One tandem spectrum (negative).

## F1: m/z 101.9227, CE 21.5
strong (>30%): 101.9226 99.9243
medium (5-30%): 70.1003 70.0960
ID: Reads as inorganic or metal-containing ion. This scan alone may not settle the call. The spectrum may be mixed. Retention 38.5 min.

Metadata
Organism or sample type: Solanum lycopersicum
Acquired on: Thermo Q Exactive Plus Orbitrap
Material: roots
Extract: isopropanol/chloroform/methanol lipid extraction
Treatment: hypoxia (48 h waterlogging)
Strain: Moneymaker
Method: C30 reversed phase, negative mode
Run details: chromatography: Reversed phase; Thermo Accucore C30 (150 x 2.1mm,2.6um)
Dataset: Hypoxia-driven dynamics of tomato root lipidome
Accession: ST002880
